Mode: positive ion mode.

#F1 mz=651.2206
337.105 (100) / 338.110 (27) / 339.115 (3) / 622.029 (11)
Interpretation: Tentative composition C36H36NaO10+. It comes off at 0.5 min.

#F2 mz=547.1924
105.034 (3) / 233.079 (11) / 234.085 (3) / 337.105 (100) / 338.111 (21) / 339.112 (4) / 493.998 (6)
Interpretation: Tentative formulas, best first: C26H31N2O11+ (score 0.11, explains 85%). It comes off at 1.0 min.

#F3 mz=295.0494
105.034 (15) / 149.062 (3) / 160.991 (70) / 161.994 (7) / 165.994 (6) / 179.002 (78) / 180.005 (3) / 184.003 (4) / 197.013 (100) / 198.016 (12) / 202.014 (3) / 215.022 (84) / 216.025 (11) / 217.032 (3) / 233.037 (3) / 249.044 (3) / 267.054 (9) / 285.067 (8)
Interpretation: Reads as metal adduct ion. It comes off at 3.8 min.

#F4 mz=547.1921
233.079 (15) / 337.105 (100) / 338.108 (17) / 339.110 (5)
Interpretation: Tentative formulas, best first: C26H31N2O11+ (score 0.10, explains 100%). It comes off at 3.8 min.

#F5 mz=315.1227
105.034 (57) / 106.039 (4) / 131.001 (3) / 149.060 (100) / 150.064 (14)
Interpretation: Tentatively Diethylene glycol dibenzoate, O=C(OCCOCCOC(=O)c1ccccc1)c1ccccc1 (C18H18O5, [M+H]+). It comes off at 4.2 min.
Annotated peaks: 149.060 C9H9O2+ | 105.034 C7H5O+
Chance of each structure for C18H18O5 [M+H]+: Diethylene glycol dibenzoate, O=C(OCCOCCOC(=O)c1ccccc1)c1ccccc1 0.67 | something else 0.33

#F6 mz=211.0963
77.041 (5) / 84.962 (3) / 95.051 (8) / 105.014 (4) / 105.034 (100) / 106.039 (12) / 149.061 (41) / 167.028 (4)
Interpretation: [M+H]+ of C11H14O4; a weak lead is 2-(2-Hydroxyethoxy)ethyl benzoate, O=C(OCCOCCO)c1ccccc1 or something close to it. Class: Benzene and substituted derivatives. It comes off at 4.6 min.
Annotated peaks: 149.061 C9H9O2+ (C2H6O2 lost) | 105.034 C7H5O+ | 95.051 C6H7O+
Chance of each structure for C11H14O4 [M+H]+: 2-(2-Hydroxyethoxy)ethyl benzoate, O=C(OCCOCCO)c1ccccc1 0.43 | something else 0.57

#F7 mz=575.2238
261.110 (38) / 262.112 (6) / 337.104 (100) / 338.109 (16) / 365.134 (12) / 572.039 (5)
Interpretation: Tentative composition C31H36NaO9+. It comes off at 4.6 min.
Annotated peaks: 365.134 C20H22NaO5+ | 337.104 C18H18NaO5+

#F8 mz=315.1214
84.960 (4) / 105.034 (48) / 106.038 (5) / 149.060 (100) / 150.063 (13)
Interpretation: Tentatively Diethylene glycol dibenzoate, O=C(OCCOCCOC(=O)c1ccccc1)c1ccccc1 (C18H18O5, [M+H]+). This scan alone may not settle the call. It comes off at 5.3 min.
Annotated peaks: 149.060 C9H9O2+ | 105.034 C7H5O+
Chance of each structure for C18H18O5 [M+H]+: Diethylene glycol dibenzoate, O=C(OCCOCCOC(=O)c1ccccc1)c1ccccc1 0.69 | something else 0.31

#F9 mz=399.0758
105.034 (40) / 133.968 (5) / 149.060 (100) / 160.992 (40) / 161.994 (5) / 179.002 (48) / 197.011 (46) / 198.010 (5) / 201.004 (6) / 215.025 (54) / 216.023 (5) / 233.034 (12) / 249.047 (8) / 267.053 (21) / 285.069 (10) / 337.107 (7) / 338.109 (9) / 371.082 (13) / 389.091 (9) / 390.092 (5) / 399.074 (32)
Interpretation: Tentative formulas, best first: C18H15N4O5S+ (score 0.09, explains 87%). Losses from the precursor: CO to 371.082. It comes off at 6.1 min.

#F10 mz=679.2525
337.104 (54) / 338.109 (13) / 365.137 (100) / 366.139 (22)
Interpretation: Tentative formulas, best first: C40H39O10+ (score 0.13, explains 100%). It comes off at 6.8 min.

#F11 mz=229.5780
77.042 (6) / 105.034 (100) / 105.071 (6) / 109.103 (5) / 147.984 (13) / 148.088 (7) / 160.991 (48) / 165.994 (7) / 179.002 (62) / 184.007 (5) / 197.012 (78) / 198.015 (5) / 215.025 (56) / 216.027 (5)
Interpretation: Not annotated. It comes off at 6.8 min.

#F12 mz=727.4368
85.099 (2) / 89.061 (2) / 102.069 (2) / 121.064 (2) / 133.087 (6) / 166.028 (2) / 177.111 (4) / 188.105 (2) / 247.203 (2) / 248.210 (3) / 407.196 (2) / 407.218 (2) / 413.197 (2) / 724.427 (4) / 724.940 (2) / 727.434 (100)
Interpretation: Tentative formulas, best first: C40H64NaO10+ (score 0.14, explains 88%). Small ions: 89.061 C4H9O2+. Often a marker: 89.061 (polyethylene glycol unit); isomers are possible. It comes off at 6.9 min.

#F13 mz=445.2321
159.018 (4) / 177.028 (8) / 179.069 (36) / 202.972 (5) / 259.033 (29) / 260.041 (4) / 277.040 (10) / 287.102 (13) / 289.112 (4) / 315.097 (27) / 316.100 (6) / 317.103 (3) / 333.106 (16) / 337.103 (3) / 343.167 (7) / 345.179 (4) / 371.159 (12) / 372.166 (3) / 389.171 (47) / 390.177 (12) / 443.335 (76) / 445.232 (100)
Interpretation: Tentative composition C20H39NaO7P+. It comes off at 7.5 min.
Annotated peaks: 445.232 C20H39NaO7P+ (precursor) | 389.171 C16H31NaO7P+ (C4H8 lost) | 371.159 C16H29NaO6P+ (C4H10O lost) | 345.179 C15H31NaO5P+ | 333.106 C12H23NaO7P+ | 315.097 C12H21NaO6P+ | 287.102 C11H21NaO5P+ | 259.033 C8H13NaO6P+ | 202.972 C4H5NaO6P+ | 179.069 C8H12NaO3+ | 177.028 C4H11NaO4P+ | 159.018 C4H9NaO3P+

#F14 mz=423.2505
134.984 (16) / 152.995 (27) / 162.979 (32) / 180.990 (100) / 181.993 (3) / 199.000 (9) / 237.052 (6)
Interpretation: Tentatively dibutyl 2-dibutoxyphosphorylbutanedioate, CCCCOC(=O)CC(C(=O)OCCCC)P(=O)(OCCCC)OCCCC (C20H39O7P, [M+H]+). This scan alone may not settle the call. It comes off at 7.5 min.
Annotated peaks: 237.052 C8H14O6P+ | 199.000 C4H8O7P+ | 180.990 C4H6O6P+ | 162.979 C4H4O5P+ | 152.995 C3H6O5P+ | 134.984 C3H4O4P+
Chance of each structure for C20H39O7P [M+H]+: dibutyl 2-dibutoxyphosphorylbutanedioate, CCCCOC(=O)CC(C(=O)OCCCC)P(=O)(OCCCC)OCCCC 0.58 | something else 0.42

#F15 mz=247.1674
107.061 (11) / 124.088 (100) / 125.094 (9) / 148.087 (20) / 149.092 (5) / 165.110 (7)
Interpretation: Tentative composition C12H19N6+. It comes off at 7.9 min.
Annotated peaks: 148.087 C8H10N3+ (C4H9N3 lost) | 124.088 C6H10N3+ | 107.061 C6H7N2+

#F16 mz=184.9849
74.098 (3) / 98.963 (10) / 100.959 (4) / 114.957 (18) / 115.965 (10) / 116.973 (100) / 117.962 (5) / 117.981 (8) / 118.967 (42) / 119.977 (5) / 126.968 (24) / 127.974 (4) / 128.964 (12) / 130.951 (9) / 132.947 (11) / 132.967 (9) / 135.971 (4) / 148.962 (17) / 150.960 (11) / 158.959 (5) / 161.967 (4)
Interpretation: Reads as inorganic or metal-containing ion. It comes off at 11.2 min.

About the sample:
Instrument: maXis
Study design: Test of swab sampling for the International Space Station project. Swabs were loaded at different dose levels and compared with transfer controls, plate blanks and pooled QC samples.
This injection: material: swab
Dataset: International Space Station Swab Testing - Maxis
